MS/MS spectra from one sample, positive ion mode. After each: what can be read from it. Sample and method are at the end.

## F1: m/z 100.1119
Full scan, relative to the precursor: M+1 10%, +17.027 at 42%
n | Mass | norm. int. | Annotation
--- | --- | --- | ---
1 | 100.1121 | 100 | C6H14N+ precursor
2 | 55.0542 | 32 | C4H7+ loss of C2H7N
3 | 83.0856 | 15 | C6H11+ loss of NH3
4 | 72.0807 | 11 | C4H10N+ loss of C2H4
5 | 63.0407 | 7 | 
ID: C6H14N+; most likely C6H13N as [M+H]+. No structure assigned. Likely class: Organonitrogen compounds. Elutes at 10.1 min. CE 50.
Ranked candidates for C6H13N [M+H]+: Cyclohexylamine, NC1CCCCC1 12% | 2,2,3,3-tetramethylaziridine, CC1(C)NC1(C)C 4% | not listed 84%

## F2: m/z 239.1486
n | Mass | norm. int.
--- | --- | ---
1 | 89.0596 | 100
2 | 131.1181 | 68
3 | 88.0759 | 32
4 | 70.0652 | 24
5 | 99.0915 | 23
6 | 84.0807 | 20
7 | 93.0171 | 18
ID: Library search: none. No confident formula. The spectrum may be mixed. Elutes at 10.1 min. CE 50.

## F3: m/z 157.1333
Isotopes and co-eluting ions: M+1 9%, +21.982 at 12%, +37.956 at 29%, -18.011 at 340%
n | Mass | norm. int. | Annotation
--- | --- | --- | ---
1 | 113.1075 | 100 | C6H13N2+ loss of C2H4O
2 | 70.0652 | 65 | C4H8N+ loss of C4H9NO
3 | 72.0806 | 64 | C4H10N+ loss of C4H7NO
4 | 114.0912 | 64 | C6H12NO+ loss of C2H5N
5 | 115.1374 | 51 | 
ID: C8H17N2O+; most likely C8H16N2O as [M+H]+. No structure assigned. Elutes at 10.1 min. CE 50.

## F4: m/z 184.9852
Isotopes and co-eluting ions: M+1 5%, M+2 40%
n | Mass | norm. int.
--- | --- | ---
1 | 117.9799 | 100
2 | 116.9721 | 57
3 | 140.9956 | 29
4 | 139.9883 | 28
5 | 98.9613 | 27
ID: Likely inorganic or metal-containing ion. Elutes at 10.2 min. CE 50.

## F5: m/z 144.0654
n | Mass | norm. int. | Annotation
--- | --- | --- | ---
1 | 72.0808 | 100 | C4H10N+ loss of C2O3
2 | 144.0657 | 57 | C6H10NO3+ precursor
3 | 98.0601 | 22 | C5H8NO+ loss of CH2O2
4 | 84.9911 | 15 | C3HO3+ loss of C3H9N
ID: C6H10NO3+; most likely C6H9NO3 as [M+H]+. No structure assigned. Likely class: Carboxylic acids and derivatives. The spectrum may be mixed. Elutes at 10.1 min. CE 50.
Ranked candidates for C6H9NO3 [M+H]+: Trimethadione, CN1C(=O)OC(C)(C)C1=O 38% | not listed 62%

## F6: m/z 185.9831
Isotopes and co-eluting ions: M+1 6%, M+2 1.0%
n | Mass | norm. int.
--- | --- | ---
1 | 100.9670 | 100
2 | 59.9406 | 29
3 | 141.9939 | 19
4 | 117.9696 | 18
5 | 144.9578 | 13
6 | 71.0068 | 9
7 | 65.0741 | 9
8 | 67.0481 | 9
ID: Likely inorganic or metal-containing ion. Elutes at 10.1 min. CE 50.

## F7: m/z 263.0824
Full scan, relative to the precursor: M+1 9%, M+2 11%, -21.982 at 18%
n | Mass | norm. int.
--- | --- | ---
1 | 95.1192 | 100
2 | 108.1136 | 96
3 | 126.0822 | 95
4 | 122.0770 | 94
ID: Ion formula probably C8H20KN2O3S+. Another ion of the same compound would help confirm this. Some main peaks are unassigned, so the spectrum may be mixed. Elutes at 10.1 min. CE 50.

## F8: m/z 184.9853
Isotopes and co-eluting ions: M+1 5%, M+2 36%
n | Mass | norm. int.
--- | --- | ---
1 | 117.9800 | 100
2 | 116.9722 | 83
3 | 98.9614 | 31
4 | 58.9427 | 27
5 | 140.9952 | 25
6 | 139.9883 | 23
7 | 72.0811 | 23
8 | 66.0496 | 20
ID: Likely inorganic or metal-containing ion. Elutes at 10.1 min. CE 50.

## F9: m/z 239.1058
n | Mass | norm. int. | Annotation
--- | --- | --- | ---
1 | 239.1058 | 100 | C8H19N2O4S+ precursor
2 | 89.0599 | 38 | C4H9O2+
3 | 131.1183 | 22 | C6H15N2O+
4 | 88.0758 | 18 | C4H10NO+
5 | 70.0654 | 16 | C4H8N+
ID: [M+H]+ of C8H18N2O4S, probably 4-(2-Hydroxyethyl)-1-piperazineethanesulfonic acid, O=S(=O)(O)CCN1CCN(CCO)CC1. Likely class: Diazinanes. The spectrum may be mixed. Elutes at 10.2 min. CE 50.
Ranked candidates for C8H18N2O4S [M+H]+: 4-(2-Hydroxyethyl)-1-piperazineethanesulfonic acid, O=S(=O)(O)CCN1CCN(CCO)CC1 86% | not listed 14%

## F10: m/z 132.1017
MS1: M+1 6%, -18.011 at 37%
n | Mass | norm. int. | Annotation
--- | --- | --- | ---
1 | 86.0964 | 100 | C5H12N+ loss of CH2O2
2 | 44.0494 | 20 | C2H6N+ loss of C4H8O2
3 | 69.0699 | 12 | C5H9+ loss of CH5NO2
4 | 90.0550 | 8 | C3H8NO2+ loss of C3H6
5 | 88.0761 | 5 | C4H10NO+ loss of C2H4O
6 | 45.0340 | 4 | C2H5O+ loss of C4H9NO
7 | 40.0398 | 3 | 
ID: [M+H]+ of C6H13NO2; probably Leucine, CC(C)CC(N)C(=O)O or a near isomer. Likely class: Carboxylic acids and derivatives. Elutes at 10.1 min. CE 50.
Ranked candidates for C6H13NO2 [M+H]+: Leucine, CC(C)CC(N)C(=O)O 81% | not listed 19%

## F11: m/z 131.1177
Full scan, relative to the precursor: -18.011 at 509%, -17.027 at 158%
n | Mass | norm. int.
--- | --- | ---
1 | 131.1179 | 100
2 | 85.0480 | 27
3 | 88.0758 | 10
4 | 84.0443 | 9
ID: Ion formula probably C6H15N2O+. Possibly formed in the source. Elutes at 10.1 min. CE 50.

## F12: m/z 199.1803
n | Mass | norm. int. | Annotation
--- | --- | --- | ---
1 | 95.0605 | 100 | C5H7N2+
2 | 96.0638 | 72 | 
3 | 74.0966 | 47 | C4H12N+
4 | 60.0808 | 34 | C3H10N+
5 | 155.1375 | 20 | 
6 | 100.0758 | 14 | C5H10NO+ loss of C6H13N
7 | 157.9533 | 14 | 
8 | 189.1455 | 13 | 
9 | 61.0843 | 13 | 
ID: Ion formula probably C11H23N2O+. The spectrum may be mixed. Elutes at 10.1 min. CE 50.

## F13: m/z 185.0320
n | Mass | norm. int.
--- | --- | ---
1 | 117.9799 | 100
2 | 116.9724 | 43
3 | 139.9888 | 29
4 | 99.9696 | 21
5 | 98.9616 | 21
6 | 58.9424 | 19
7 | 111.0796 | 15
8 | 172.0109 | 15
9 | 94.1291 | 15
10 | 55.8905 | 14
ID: Ion formula C5H10KN2O3+; adduct and structure open. Another ion of the same compound would help confirm this. Some main peaks are unassigned, so the spectrum may be mixed. The spectrum may be mixed. Elutes at 10.1 min. CE 50.

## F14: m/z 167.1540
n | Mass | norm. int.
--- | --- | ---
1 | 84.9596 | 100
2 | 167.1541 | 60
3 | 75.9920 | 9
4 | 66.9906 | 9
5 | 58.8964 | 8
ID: Ion formula probably C10H19N2+. Some main peaks are unassigned, so the spectrum may be mixed. The spectrum may be mixed. Elutes at 10.2 min. CE 50.

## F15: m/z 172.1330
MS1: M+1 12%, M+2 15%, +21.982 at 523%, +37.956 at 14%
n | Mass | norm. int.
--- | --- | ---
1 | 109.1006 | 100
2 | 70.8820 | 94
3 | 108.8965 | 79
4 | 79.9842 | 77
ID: Ion formula C9H18NO2+; adduct and structure open. Some main peaks are unassigned, so the spectrum may be mixed. Elutes at 10.1 min. CE 50.

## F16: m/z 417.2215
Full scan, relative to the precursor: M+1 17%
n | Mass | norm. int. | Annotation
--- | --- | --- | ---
1 | 220.1065 | 100 | 
2 | 138.8332 | 91 | 
3 | 146.0696 | 85 | C6H9N3Na+
4 | 83.0259 | 74 | 
ID: Tentatively Hercynine, C[N+](C)(C)C(Cc1cnc[nH]1)C(=O)[O-] (C9H15N3O2, [2M+Na]+). Likely class: Carboxylic acids and derivatives. Another ion of the same compound would help confirm this. Elutes at 10.1 min. CE 50.

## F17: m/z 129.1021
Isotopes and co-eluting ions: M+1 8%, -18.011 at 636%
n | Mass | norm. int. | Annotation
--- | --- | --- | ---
1 | 129.1022 | 100 | C6H13N2O+ precursor
2 | 112.0994 | 52 | 
3 | 83.0600 | 6 | C4H7N2+ loss of C2H6O
4 | 113.9196 | 5 | 
ID: C6H13N2O+; most likely C6H12N2O as [M+H]+. No structure assigned. Elutes at 10.2 min. CE 50.
Ranked candidates for C6H12N2O [M+H]+: N-(3,4,5,6-tetrahydro-2H-azepin-7-yl)hydroxylamine, ONC1=NCCCCC1 28% | not listed 72%

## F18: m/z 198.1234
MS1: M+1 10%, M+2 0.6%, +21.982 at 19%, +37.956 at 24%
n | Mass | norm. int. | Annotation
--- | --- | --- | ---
1 | 95.0603 | 100 | C5H7N2+
2 | 60.0807 | 28 | C3H10N+ protonated trimethylamine
3 | 154.1338 | 27 | C8H16N3+ loss of CO2
4 | 68.0495 | 7 | C4H6N+
5 | 198.1235 | 7 | C9H16N3O2+ precursor
ID: [M+H]+ of C9H15N3O2, probably Hercynine, C[N+](C)(C)C(Cc1cnc[nH]1)C(=O)[O-]. Likely class: Carboxylic acids and derivatives. Elutes at 10.1 min. CE 50.
Ranked candidates for C9H15N3O2 [M+H]+: Hercynine, C[N+](C)(C)C(Cc1cnc[nH]1)C(=O)[O-] 71% | not listed 29%

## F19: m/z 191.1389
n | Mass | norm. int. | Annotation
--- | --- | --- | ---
1 | 60.0809 | 100 | C3H10N+
2 | 104.0704 | 35 | C4H10NO2+ loss of C4H9NO
3 | 98.9213 | 32 | 
4 | 70.0393 | 28 | 
ID: C8H19N2O3+; most likely C8H18N2O3 as [M+H]+. No structure assigned. The spectrum may be mixed. Elutes at 10.1 min. CE 50.

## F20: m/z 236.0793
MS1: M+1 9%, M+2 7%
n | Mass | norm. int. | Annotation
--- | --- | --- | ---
1 | 149.0112 | 100 | C5H6KN2O+ loss of C4H9NO
2 | 236.0800 | 37 | C9H15KN3O2+ precursor
3 | 177.0668 | 18 | 
4 | 162.0429 | 16 | C6H9KN3+ loss of C3H6O2
5 | 142.0393 | 15 | 
6 | 78.8873 | 12 | 
7 | 111.1217 | 11 | 
ID: Tentatively Hercynine, C[N+](C)(C)C(Cc1cnc[nH]1)C(=O)[O-] (C9H15N3O2, [M+K]+). Likely class: Carboxylic acids and derivatives. Another ion of the same compound would help confirm this. Elutes at 10.1 min. CE 50.

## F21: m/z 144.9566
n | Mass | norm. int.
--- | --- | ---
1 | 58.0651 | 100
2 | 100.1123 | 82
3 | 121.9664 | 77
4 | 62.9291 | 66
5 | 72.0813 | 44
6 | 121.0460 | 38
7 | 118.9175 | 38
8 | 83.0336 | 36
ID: Likely inorganic or metal-containing ion. The spectrum may be mixed. Elutes at 10.1 min. CE 50.

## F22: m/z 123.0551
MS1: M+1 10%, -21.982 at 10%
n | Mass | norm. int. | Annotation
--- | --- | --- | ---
1 | 123.0551 | 100 | C6H7N2O+ precursor
2 | 80.0495 | 18 | C5H6N+ loss of HNCO
3 | 76.0943 | 16 | 
ID: C6H7N2O+; most likely C6H6N2O as [M+H]+. No structure assigned. This scan alone may not settle the call. Elutes at 10.2 min. CE 50.
Ranked candidates for C6H6N2O [M+H]+: Nicotinamide, NC(=O)c1cccnc1 44% | Isonicotinamide, NC(=O)c1ccncc1 8% | not listed 48%

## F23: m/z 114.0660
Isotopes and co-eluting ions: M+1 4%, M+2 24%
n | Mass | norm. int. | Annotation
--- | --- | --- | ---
1 | 44.0495 | 100 | C2H6N+ loss of C2H2N2O
2 | 114.0661 | 96 | C4H8N3O+ precursor
3 | 72.0807 | 17 | 
4 | 86.0713 | 9 | C3H8N3+ loss of CO
5 | 43.0179 | 6 | C2H3O+ loss of C2H5N3
6 | 58.0651 | 6 | C3H8N+ loss of CN2O
7 | 86.0602 | 4 | 
8 | 61.9612 | 3 | 
9 | 42.0339 | 3 | 
10 | 72.0444 | 3 | 
ID: [M+H]+ of C4H7N3O, probably Creatinine, CN1CC(=O)NC1=N. Likely class: Carboxylic acids and derivatives. Elutes at 10.1 min. CE 50.
Ranked candidates for C4H7N3O [M+H]+: Creatinine, CN1CC(=O)NC1=N 87% | not listed 13%

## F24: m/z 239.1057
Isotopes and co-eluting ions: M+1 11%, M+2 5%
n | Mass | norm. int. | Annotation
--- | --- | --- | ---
1 | 239.1058 | 100 | C8H19N2O4S+ precursor
2 | 89.0599 | 24 | C4H9O2+
3 | 131.1179 | 23 | C6H15N2O+
4 | 70.0649 | 13 | C4H8N+
5 | 88.0758 | 12 | C4H10NO+
6 | 152.0372 | 9 | C4H10NO3S+ loss of C4H9NO
7 | 147.1518 | 7 | 
8 | 103.8483 | 7 | 
ID: [M+H]+ of C8H18N2O4S, probably 4-(2-Hydroxyethyl)-1-piperazineethanesulfonic acid, O=S(=O)(O)CCN1CCN(CCO)CC1. Likely class: Diazinanes. Elutes at 10.1 min. CE 50.
Ranked candidates for C8H18N2O4S [M+H]+: 4-(2-Hydroxyethyl)-1-piperazineethanesulfonic acid, O=S(=O)(O)CCN1CCN(CCO)CC1 85% | not listed 15%

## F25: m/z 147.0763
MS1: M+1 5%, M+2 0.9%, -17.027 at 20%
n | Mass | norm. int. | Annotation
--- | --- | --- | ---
1 | 84.0444 | 100 | C4H6NO+ loss of CH5NO2
2 | 130.0499 | 58 | C5H8NO3+ loss of NH3
3 | 101.0709 | 5 | C4H9N2O+ loss of CH2O2
4 | 147.0764 | 5 | C5H11N2O3+ precursor
ID: [M+H]+ of C5H10N2O3, probably Glutamine, NC(=O)CCC(N)C(=O)O. Elutes at 10.1 min. CE 50.
Ranked candidates for C5H10N2O3 [M+H]+: Glutamine, NC(=O)CCC(N)C(=O)O 79% | not listed 21%

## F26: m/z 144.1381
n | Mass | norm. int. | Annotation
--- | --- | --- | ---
1 | 72.0809 | 100 | C4H10N+ loss of C4H8O
2 | 98.0604 | 20 | 
3 | 96.0443 | 19 | 
4 | 54.9194 | 15 | 
ID: C8H18NO+; most likely C8H17NO as [M+H]+. No structure assigned. The spectrum may be mixed. Elutes at 10.2 min. CE 50.

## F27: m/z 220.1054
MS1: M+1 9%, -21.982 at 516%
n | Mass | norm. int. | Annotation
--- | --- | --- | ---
1 | 146.0688 | 100 | C6H9N3Na+ loss of C3H6O2
2 | 133.0370 | 52 | C5H6N2NaO+ loss of C4H9NO
3 | 161.0927 | 28 | 
4 | 220.1054 | 18 | C9H15N3NaO2+ precursor
5 | 176.1163 | 14 | C8H15N3Na+ loss of CO2
6 | 138.1026 | 13 | C7H12N3+ loss of C2H3NaO2
7 | 117.0427 | 8 | C5H6N2Na+
ID: Tentatively Hercynine, C[N+](C)(C)C(Cc1cnc[nH]1)C(=O)[O-] (C9H15N3O2, [M+Na]+). Elutes at 10.1 min. CE 50.
Ranked candidates for C9H15N3O2 [M+Na]+: Hercynine, C[N+](C)(C)C(Cc1cnc[nH]1)C(=O)[O-] 58% | not listed 42%

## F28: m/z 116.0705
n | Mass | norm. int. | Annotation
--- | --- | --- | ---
1 | 70.0651 | 100 | C4H8N+ loss of CH2O2
2 | 72.0807 | 70 | C4H10N+ loss of CO2
3 | 116.0707 | 28 | C5H10NO2+ precursor
4 | 98.0965 | 15 | 
5 | 58.0330 | 7 | 
ID: Tentatively Proline, O=C(O)C1CCCN1 (C5H9NO2, [M+H]+). The spectrum may be mixed. Elutes at 10.1 min. CE 50.
Ranked candidates for C5H9NO2 [M+H]+: Proline, O=C(O)C1CCCN1 52% | Allylglycine, C=CCC(N)C(=O)O 3% | not listed 45%

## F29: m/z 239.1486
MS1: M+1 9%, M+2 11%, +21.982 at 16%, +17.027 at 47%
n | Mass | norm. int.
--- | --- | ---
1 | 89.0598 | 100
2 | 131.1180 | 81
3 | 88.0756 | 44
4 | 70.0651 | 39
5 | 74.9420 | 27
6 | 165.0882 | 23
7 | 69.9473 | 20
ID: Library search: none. No confident formula. Elutes at 10.2 min. CE 50.

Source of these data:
Species: Homo sapiens (uninfected)
Mass spectrometer: Thermo Orbitrap Exploris 240
Sample metadata: health: uninfected; time: 12 h; material: red blood cells; treatment: vehicle (DMSO); chromatography: HILIC; Atlantis Premier BEH Z-HILIC (100 x 2.1mm, 1.7um)
Dataset: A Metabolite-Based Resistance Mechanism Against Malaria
